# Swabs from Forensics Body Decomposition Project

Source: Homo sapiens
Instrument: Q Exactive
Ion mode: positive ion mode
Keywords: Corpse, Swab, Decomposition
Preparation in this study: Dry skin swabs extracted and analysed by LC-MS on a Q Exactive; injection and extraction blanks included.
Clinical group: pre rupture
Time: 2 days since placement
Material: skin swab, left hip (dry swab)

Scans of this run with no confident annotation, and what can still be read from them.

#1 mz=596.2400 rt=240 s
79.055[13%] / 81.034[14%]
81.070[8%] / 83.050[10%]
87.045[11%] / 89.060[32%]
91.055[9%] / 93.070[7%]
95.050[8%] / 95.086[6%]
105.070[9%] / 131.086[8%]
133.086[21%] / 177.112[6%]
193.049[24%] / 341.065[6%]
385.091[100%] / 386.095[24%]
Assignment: By mass alone: 131.086 C10H11+, 105.070 C8H9+, 91.055 C7H7+, 89.060 C4H9O2+, 87.045 C4H7O2+, 83.050 C5H7O+, 81.034 C5H5O+, 79.055 C6H7+. Commonly read as 89.060 (polyethylene glycol unit), though other structures fit.

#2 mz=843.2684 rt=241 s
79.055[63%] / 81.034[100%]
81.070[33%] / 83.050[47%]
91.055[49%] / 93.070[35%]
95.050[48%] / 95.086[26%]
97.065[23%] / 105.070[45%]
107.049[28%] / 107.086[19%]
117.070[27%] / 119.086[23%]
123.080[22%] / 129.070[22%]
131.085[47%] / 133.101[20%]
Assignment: By mass alone: 131.085 C10H11+, 105.070 C8H9+, 95.050 C6H7O+, 93.070 C7H9+, 91.055 C7H7+, 83.050 C5H7O+, 81.034 C5H5O+, 79.055 C6H7+. Commonly read as 91.055 (benzyl or tropylium), though other structures fit.

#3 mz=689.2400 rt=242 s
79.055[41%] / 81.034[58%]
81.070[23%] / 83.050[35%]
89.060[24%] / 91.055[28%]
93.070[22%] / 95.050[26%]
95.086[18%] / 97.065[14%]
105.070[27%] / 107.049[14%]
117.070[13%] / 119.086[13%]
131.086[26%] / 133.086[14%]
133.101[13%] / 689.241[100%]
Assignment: By mass alone: 131.086 C10H11+, 105.070 C8H9+, 95.050 C6H7O+, 91.055 C7H7+, 89.060 C4H9O2+, 83.050 C5H7O+, 81.034 C5H5O+, 79.055 C6H7+. Commonly read as 91.055 (benzyl or tropylium), 89.060 (polyethylene glycol unit), though other structures fit. Formula candidates: C29H41N2O17+ (100% of fragment height).

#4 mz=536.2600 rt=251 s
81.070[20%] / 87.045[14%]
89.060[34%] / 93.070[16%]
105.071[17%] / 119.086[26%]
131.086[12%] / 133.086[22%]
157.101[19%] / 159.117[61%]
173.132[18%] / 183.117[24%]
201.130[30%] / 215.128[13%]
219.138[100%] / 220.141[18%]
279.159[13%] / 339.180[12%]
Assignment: By mass alone: 173.132 C13H17+, 159.117 C12H15+, 157.101 C12H13+, 119.086 C9H11+, 93.070 C7H9+, 89.060 C4H9O2+, 87.045 C4H7O2+, 81.070 C6H9+. Commonly read as 89.060 (polyethylene glycol unit), though other structures fit.

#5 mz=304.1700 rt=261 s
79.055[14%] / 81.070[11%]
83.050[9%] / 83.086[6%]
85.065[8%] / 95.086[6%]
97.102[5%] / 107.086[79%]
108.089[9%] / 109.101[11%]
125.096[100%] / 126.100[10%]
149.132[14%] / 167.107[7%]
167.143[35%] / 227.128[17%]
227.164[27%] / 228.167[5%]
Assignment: By mass alone: 149.132 C11H17+, 109.101 C8H13+, 107.086 C8H11+, 95.086 C7H11+, 85.065 C5H9O+, 83.050 C5H7O+, 81.070 C6H9+, 79.055 C6H7+. Formula candidates: C21H22NO+ (73% of fragment height). Top candidate: [M+H]+ of C21H21NO.

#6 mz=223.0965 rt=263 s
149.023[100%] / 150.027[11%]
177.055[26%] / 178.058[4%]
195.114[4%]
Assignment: Neutral losses: C2H6O to 177.055. [M+H]+ of C12H14O4, probably Diethyl phthalate, CCOC(=O)c1ccccc1C(=O)OCC.
Structure candidates for C12H14O4 [M+H]+, most likely first: Diethyl phthalate, CCOC(=O)c1ccccc1C(=O)OCC, p=0.86; other, p=0.14

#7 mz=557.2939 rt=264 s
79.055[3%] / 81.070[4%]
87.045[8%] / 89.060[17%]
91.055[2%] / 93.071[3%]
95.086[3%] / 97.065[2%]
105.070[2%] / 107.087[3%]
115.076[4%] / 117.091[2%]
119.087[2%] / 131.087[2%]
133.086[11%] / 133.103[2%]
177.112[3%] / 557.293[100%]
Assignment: C26H46NaO11+; most likely C26H46O11 as [M+Na]+. No structure assigned. This ion alone may not settle the call.

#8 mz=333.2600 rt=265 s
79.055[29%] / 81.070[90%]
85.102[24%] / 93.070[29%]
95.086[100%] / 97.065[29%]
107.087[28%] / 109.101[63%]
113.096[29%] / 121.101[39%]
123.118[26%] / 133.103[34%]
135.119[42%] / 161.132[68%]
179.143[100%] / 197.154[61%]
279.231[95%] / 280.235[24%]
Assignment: By mass alone: 161.132 C12H17+, 121.101 C9H13+, 113.096 C7H13O+, 109.101 C8H13+, 97.065 C6H9O+, 95.086 C7H11+, 93.070 C7H9+, 81.070 C6H9+.

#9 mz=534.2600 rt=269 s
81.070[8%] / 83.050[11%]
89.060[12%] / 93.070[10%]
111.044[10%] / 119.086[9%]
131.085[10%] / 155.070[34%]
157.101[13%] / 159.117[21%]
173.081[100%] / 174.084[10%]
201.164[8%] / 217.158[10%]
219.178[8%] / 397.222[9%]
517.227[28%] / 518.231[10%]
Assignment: By mass alone: 159.117 C12H15+, 157.101 C12H13+, 131.085 C10H11+, 119.086 C9H11+, 111.044 C6H7O2+, 93.070 C7H9+, 89.060 C4H9O2+, 83.050 C5H7O+. Formula candidates: C30H36N3O6+ (85% of fragment height).

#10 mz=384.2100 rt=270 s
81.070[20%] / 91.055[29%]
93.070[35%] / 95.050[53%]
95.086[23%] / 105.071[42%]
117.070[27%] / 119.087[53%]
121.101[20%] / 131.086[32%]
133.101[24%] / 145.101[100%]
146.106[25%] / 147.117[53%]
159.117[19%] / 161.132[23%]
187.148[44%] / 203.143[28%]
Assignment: By mass alone: 147.117 C11H15+, 145.101 C11H13+, 131.086 C10H11+, 117.070 C9H9+, 95.086 C7H11+, 95.050 C6H7O+, 93.070 C7H9+, 91.055 C7H7+. Commonly read as 91.055 (benzyl or tropylium), though other structures fit.

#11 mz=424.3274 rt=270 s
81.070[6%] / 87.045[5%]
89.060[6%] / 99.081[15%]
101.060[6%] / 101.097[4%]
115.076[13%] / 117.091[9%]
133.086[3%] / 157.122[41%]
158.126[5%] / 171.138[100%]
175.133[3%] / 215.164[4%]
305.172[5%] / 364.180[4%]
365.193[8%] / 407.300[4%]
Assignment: C21H46NO7+; most likely C21H42O7 as [M+NH4]+. No structure assigned.
Structure candidates for C21H42O7 [M+NH4]+, most likely first: C=CCOCC(C)OCC(C)OCC(C)OCC(C)OCC(C)OCC(C)O, p=0.17; C=CCOCCCOCCCOCCCOCCCOCCCOCCCO (in silico), p=0.04; other, p=0.79

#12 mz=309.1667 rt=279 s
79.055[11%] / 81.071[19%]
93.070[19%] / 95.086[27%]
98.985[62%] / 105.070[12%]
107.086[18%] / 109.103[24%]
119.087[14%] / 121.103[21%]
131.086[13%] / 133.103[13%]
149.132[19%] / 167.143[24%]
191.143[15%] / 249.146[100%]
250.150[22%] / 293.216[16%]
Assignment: Neutral losses: C2H4O2 to 249.146. By mass alone: 149.132 C11H17+, 131.086 C10H11+, 107.086 C8H11+, 105.070 C8H9+, 95.086 C7H11+, 93.070 C7H9+, 81.071 C6H9+, 79.055 C6H7+. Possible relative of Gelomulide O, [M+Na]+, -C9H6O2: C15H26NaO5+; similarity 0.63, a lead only.

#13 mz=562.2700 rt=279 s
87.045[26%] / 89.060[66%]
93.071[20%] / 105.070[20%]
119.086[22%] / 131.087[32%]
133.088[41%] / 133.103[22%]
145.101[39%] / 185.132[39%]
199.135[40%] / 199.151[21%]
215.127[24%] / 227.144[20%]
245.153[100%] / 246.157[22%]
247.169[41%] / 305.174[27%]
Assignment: By mass alone: 145.101 C11H13+, 119.086 C9H11+, 105.070 C8H9+, 89.060 C4H9O2+, 87.045 C4H7O2+. Commonly read as 89.060 (polyethylene glycol unit), though other structures fit.

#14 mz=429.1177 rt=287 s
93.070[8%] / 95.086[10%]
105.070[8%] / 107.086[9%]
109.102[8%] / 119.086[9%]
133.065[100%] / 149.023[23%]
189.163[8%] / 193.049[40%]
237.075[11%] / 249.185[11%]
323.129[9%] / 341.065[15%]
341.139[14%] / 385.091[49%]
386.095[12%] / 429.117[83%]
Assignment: Tentative composition C22H21O9+.

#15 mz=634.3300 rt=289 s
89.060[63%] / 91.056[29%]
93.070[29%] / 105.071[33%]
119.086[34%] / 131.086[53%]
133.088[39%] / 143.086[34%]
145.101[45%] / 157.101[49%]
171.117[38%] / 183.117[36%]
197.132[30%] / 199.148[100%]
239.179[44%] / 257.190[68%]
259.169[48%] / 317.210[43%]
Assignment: By mass alone: 171.117 C13H15+, 157.101 C12H13+, 145.101 C11H13+, 143.086 C11H11+, 131.086 C10H11+, 119.086 C9H11+, 93.070 C7H9+, 89.060 C4H9O2+. Commonly read as 89.060 (polyethylene glycol unit), though other structures fit.

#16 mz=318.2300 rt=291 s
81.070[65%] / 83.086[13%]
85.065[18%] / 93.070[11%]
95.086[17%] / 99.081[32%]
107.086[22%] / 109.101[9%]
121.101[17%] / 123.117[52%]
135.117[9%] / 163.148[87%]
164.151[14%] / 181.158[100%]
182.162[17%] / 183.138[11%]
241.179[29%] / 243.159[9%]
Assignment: By mass alone: 123.117 C9H15+, 107.086 C8H11+, 99.081 C6H11O+, 95.086 C7H11+, 93.070 C7H9+, 85.065 C5H9O+, 83.086 C6H11+, 81.070 C6H9+.

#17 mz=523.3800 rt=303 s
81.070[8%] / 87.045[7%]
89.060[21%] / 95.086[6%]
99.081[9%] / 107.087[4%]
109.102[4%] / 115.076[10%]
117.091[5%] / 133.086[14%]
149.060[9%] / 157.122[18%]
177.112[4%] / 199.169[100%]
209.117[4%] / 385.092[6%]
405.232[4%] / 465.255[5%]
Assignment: By mass alone: 115.076 C6H11O2+, 99.081 C6H11O+, 95.086 C7H11+, 89.060 C4H9O2+, 87.045 C4H7O2+, 81.070 C6H9+. Commonly read as 89.060 (polyethylene glycol unit), though other structures fit.

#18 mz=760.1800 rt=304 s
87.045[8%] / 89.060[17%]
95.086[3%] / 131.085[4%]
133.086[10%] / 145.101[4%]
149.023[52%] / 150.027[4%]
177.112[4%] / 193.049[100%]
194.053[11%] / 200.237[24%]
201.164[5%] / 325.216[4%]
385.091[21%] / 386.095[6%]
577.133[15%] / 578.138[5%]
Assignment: By mass alone: 89.060 C4H9O2+, 87.045 C4H7O2+. Commonly read as 89.060 (polyethylene glycol unit), though other structures fit.

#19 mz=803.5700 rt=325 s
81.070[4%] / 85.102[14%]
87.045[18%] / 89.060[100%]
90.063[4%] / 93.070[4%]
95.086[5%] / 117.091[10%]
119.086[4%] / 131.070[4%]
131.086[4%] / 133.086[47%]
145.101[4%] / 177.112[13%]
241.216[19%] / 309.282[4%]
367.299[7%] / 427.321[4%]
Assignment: C40H83O15+; most likely C40H82O15 as [M+H]+. No structure assigned.
Structure candidates for C40H82O15 [M+H]+, most likely first: CCCCCCCCCCCCOCCOCCOCCOCCOCCOCCOCCOCCOCCOCCOCCOCCOCCOCCO, p=0.44; other, p=0.56

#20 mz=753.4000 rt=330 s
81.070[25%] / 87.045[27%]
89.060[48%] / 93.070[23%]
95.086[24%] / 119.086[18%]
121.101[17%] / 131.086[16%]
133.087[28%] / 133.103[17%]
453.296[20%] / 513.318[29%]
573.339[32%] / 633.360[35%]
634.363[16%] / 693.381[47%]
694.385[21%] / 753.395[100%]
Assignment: Neutral losses: C2H4O2 to 693.381, C6H12O6 to 573.339. By mass alone: 131.086 C10H11+, 121.101 C9H13+, 119.086 C9H11+, 95.086 C7H11+, 93.070 C7H9+, 89.060 C4H9O2+, 87.045 C4H7O2+, 81.070 C6H9+. Commonly read as 89.060 (polyethylene glycol unit), though other structures fit.

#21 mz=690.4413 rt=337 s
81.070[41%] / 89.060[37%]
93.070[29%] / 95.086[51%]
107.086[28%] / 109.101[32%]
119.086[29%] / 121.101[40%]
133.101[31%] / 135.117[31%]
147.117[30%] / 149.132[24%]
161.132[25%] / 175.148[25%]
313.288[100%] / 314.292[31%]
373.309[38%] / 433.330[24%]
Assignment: By mass alone: 147.117 C11H15+, 135.117 C10H15+, 121.101 C9H13+, 119.086 C9H11+, 109.101 C8H13+, 95.086 C7H11+, 89.060 C4H9O2+, 81.070 C6H9+. Commonly read as 89.060 (polyethylene glycol unit), though other structures fit. Formula candidates: C35H64NO12+ (95% of fragment height). Top candidate: [M+NH4]+ of C35H60O12.

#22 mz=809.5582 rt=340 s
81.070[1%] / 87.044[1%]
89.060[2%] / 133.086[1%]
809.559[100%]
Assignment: Tentatively CCCCCCCCCCCCCCOCCOCCOCCOCCOCCOCCOCCOCCOCCOCCOCCOCCOCCO or a related isomer (C40H82O14, [M+Na]+). This ion alone may not settle the call.

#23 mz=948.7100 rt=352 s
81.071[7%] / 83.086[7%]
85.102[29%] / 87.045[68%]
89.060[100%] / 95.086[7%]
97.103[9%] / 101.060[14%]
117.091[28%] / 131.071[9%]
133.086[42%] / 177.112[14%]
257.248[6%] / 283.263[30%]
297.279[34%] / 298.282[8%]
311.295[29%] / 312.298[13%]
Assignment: By mass alone: 131.071 C6H11O3+, 117.091 C6H13O2+, 101.060 C5H9O2+, 95.086 C7H11+, 89.060 C4H9O2+, 87.045 C4H7O2+, 85.102 C6H13+, 83.086 C6H11+. Commonly read as 89.060 (polyethylene glycol unit), though other structures fit.

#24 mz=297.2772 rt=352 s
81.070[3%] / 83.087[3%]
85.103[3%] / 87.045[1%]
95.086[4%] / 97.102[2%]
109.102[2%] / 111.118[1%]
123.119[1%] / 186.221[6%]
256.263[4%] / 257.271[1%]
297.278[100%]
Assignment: By mass alone: 109.102 C8H13+, 97.102 C7H13+, 95.086 C7H11+, 81.070 C6H9+.

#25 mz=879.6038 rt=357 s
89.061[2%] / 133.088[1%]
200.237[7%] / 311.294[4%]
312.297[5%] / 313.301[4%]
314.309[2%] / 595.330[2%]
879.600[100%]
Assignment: Tentative composition C44H88NaO15+. This ion alone may not settle the call.
